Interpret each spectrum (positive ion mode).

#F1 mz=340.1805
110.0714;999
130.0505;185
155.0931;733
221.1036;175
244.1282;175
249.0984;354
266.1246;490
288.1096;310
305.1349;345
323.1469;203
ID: Reads as metal adduct ion. Observed at 2.2 min.

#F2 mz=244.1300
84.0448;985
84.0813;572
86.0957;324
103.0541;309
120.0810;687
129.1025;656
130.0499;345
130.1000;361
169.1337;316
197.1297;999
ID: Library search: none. Tentative formulas, best first: C10H18N3O4+ (score 0.85, explains 88%). If right, neutral C10H17N3O4, [M+H]+. Under C10H18N3O4+: assigned ions: 169.1337 C9H17N2O+, 130.0499 C5H8NO3+, 129.1025 C6H13N2O+, 120.0810 C8H10N+, 103.0541 C8H7+, 86.0957 C5H12N+, 84.0813 C5H10N+, 84.0448 C4H6NO+. Observed at 2.2 min.

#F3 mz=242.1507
84.0450;966 "C4H6NO+"
86.0977;758 "C5H12N+"
110.0715;794 "C5H8N3+"
120.0801;300 "C8H10N+"
121.0633;268
129.0658;451 "C5H9N2O2+"
141.1007;222 "C7H13N2O+"
169.1339;532 "C9H17N2O+ (C2H3NO2 lost)"
197.1290;999 "C10H17N2O2+ (CH3NO lost)"
198.1321;231
ID: Likely formula C11H19N3O3 ([M+H]+, ion C11H20N3O3+). Likely class: Carboxylic acids and derivatives. A better scan would help confirm this. Observed at 2.1 min.
Ranked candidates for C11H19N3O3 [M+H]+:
  0.46 CC(C)CC1NC(=O)C(CCC(N)=O)NC1=O
  0.04 3-(5-butan-2-yl-3,6-dioxopiperazin-2-yl)propanamide, CCC(C)C1NC(=O)C(CCC(N)=O)NC1=O (in silico)
  0.50 not listed

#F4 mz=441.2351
116.0707;205 "C5H10NO2+"
130.0508;176 "C5H8NO3+"
147.0769;564 "C5H11N2O3+"
169.1340;809 "C9H17N2O+"
173.1292;260 "C8H17N2O2+"
188.0708;320 "C11H10NO2+"
197.1285;491 "C10H17N2O2+"
227.1031;685 "C10H15N2O4+"
244.1293;999 "C10H18N3O4+"
326.1700;173 "C15H24N3O5+"
ID: Likely formula C20H32N4O7 ([M+H]+, ion C20H33N4O7+). A better scan would help confirm this. Observed at 1.9 min.

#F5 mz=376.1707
84.0450;304 "C4H6NO+"
86.0962;399 "C5H12N+"
102.0547;906 "C4H8NO2+"
143.1183;999 "C7H15N2O+"
171.1130;210 "C8H15N2O2+"
172.0617;245 "C7H10NO4+"
181.0610;282 "C8H9N2O3+"
182.0452;312 "C8H8NO4+"
197.1296;262 "C10H17N2O2+"
217.0827;892 "C8H13N2O5+"
ID: Likely formula C15H25N3O8 ([M+H]+, ion C15H26N3O8+). Likely class: Polypeptides. A better scan would help confirm this. Observed at 2.0 min.
Ranked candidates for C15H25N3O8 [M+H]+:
  0.09 Asp-Glu-Leu, CC(C)CC(NC(=O)C(CCC(=O)O)NC(=O)C(N)CC(=O)O)C(=O)O
  0.06 Asp-Glu-Ile, CCC(C)C(NC(=O)C(CCC(=O)O)NC(=O)C(N)CC(=O)O)C(=O)O
  0.04 Glu-Asp-Ile, CCC(C)C(NC(=O)C(CC(=O)O)NC(=O)C(N)CCC(=O)O)C(=O)O
  0.81 not listed

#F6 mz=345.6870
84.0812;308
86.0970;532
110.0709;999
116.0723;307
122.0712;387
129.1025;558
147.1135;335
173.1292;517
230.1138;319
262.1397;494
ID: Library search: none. No confident formula. Fragments with one fitting formula: 116.0723 C5H10NO2+, 86.0970 C5H12N+, 84.0812 C5H10N+. Often a marker: 86.0970 (leucine or isoleucine immonium), 84.0812 (lysine or pipecolate immonium); isomers are possible. Observed at 2.2 min.

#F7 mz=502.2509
129.1024;199 "C6H13N2O+"
132.0788;136
143.0844;120 "C11H11+"
187.1078;999 "C8H15N2O3+"
188.1100;162
189.0870;129 "C7H13N2O4+"
199.0725;194 "C8H11N2O4+"
217.0831;155 "C8H13N2O5+"
263.1390;142 "C14H19N2O3+"
264.1324;149
ID: Likely formula C21H35N5O9 ([M+H]+, ion C21H36N5O9+). A better scan would help confirm this. Observed at 2.0 min.

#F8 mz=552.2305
136.0762;776 "C8H10NO+"
137.0794;76
159.0768;130 "C6H11N2O3+"
187.0712;73 "C7H11N2O4+"
203.1030;999 "C8H15N2O4+"
204.1045;90
233.1285;36
261.1234;33
350.1338;37
366.1655;52
ID: Tentatively CC(NC(=O)C(N)CC(=O)O)C(=O)NC(Cc1ccc(O)cc1)C(=O)N1CCCC1C(=O)NC(CO)C(=O)O or a related isomer (C24H33N5O10, [M+H]+). Likely class: Polypeptides. Observed at 1.9 min.
Ranked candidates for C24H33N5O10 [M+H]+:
  0.55 CC(NC(=O)C(N)CC(=O)O)C(=O)NC(Cc1ccc(O)cc1)C(=O)N1CCCC1C(=O)NC(CO)C(=O)O
  0.45 not listed

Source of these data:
Source given for the study: environmental samples
Acquired on: maXis
Preparation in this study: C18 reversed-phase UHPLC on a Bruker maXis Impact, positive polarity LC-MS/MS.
Material: bacterial isolate
Setting: cave
Project: Cave Bacteria Metabolic Profiling
Tags: Cave Bacteria
Repository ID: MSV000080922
